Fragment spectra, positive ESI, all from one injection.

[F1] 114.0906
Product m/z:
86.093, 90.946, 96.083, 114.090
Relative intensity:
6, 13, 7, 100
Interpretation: Ion formula probably C6H12NO+. RT = 60 s

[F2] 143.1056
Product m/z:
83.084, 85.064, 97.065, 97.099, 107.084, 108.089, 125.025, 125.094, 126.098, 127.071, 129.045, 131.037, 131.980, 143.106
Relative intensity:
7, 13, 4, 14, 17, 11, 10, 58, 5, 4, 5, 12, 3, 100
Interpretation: Ion formula probably C8H15O2+. A better scan would help confirm this. RT = 51 s

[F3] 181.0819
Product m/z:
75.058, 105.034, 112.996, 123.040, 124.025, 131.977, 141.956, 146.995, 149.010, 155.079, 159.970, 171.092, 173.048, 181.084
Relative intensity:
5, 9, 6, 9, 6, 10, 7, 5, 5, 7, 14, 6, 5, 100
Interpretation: No formula scored well. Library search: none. RT = 64 s

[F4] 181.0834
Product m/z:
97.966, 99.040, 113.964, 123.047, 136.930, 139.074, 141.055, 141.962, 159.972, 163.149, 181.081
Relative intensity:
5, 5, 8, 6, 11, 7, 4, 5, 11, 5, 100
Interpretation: Reads as inorganic or metal-containing ion. A better scan would help confirm this. RT = 65 s

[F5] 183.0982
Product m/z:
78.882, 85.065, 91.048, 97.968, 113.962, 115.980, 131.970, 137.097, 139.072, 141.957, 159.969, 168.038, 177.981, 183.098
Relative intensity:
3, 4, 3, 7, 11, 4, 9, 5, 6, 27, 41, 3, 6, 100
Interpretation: Reads as inorganic or metal-containing ion. RT = 49 s

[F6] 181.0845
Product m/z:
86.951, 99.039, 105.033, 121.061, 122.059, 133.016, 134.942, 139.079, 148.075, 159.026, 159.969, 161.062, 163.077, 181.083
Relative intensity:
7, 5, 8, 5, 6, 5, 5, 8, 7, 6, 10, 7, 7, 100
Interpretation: Ion formula probably C8H14NaO3+. This ion alone may not settle the call. RT = 63 s

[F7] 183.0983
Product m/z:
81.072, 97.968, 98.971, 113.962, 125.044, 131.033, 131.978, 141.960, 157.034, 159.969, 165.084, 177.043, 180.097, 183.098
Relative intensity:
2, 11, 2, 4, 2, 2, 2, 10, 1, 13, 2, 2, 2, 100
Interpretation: Reads as inorganic or metal-containing ion. A better scan would help confirm this. RT = 51 s

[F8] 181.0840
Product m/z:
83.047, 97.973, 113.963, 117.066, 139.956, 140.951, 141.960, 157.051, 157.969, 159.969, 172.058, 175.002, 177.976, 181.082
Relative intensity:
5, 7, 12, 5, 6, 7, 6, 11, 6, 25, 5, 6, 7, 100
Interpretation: Reads as inorganic or metal-containing ion. A better scan would help confirm this. RT = 66 s

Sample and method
Acquired on: maXis
Study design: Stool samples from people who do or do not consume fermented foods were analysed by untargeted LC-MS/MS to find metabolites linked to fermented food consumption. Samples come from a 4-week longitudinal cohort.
Run type: blank
Dataset: Danone fermentation study
Repository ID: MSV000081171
